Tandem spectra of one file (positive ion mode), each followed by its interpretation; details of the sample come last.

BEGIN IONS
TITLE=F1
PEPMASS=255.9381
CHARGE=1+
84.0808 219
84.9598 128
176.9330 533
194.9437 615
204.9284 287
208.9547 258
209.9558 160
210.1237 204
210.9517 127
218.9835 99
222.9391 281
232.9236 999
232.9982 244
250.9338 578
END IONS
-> Reads as inorganic or metal-containing ion. RT 0.2 min.

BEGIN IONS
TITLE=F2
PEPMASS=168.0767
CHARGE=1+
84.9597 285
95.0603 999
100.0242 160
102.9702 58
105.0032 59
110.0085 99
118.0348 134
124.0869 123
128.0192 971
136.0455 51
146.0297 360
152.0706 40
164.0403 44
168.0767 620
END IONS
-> [M+H]+ of C7H9N3O2, probably Spinacine, O=C(O)C1Cc2[nH]cnc2CN1. Much of the strong signal is not assigned to this ion. RT 0.2 min.

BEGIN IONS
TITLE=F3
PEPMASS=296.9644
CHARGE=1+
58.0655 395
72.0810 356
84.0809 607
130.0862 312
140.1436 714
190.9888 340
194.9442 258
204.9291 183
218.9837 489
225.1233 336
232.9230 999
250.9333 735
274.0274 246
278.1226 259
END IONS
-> Reads as inorganic or metal-containing ion. A better scan would help confirm this. RT 0.2 min.

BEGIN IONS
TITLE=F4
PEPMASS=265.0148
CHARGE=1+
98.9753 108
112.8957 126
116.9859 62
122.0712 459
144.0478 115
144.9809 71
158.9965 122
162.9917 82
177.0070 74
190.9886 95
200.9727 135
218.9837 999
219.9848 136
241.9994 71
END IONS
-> Reads as inorganic or metal-containing ion. A better scan would help confirm this. RT 0.3 min.

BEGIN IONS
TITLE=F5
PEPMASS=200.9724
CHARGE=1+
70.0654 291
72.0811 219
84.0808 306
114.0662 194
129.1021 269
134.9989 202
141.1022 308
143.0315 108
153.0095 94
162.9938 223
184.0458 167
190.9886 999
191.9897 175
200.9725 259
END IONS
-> Probably not a sample metabolite as such: iron adduct ion, FeC5H7NO4+. A better scan would help confirm this. RT 0.2 min.

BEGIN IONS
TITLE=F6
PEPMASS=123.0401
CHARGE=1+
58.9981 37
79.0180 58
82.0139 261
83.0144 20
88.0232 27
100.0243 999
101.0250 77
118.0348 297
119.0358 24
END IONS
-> Probably not a sample metabolite as such: magnesium adduct ion, MgC4H7N2O+. RT 0.2 min.

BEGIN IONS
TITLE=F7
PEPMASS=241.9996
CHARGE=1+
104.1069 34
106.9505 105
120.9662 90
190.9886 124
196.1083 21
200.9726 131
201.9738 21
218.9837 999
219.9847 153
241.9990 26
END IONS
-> Reads as inorganic or metal-containing ion. RT 0.2 min.

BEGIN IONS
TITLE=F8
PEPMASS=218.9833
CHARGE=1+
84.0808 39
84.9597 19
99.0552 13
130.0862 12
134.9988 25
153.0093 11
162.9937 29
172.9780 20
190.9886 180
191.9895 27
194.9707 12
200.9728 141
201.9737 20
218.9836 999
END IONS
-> Ion formula probably C7H4N2NaO3S+. This spectrum alone may not be enough to confirm it. RT 0.2 min.
Peaks: 134.9988 C4H4N2NaS+; 162.9937 C5H4N2NaOS+; 190.9886 C6H4N2NaO2S+; 218.9836 C7H4N2NaO3S+ (precursor)

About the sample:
Organism: Mus musculus
Acquired on: Q Exactive
Preparation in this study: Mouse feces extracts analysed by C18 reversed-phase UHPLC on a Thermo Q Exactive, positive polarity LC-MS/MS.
Material: feces
Medium: normal chow diet
Genotype: wild type
Dataset: SEED - Fpr1
Tags: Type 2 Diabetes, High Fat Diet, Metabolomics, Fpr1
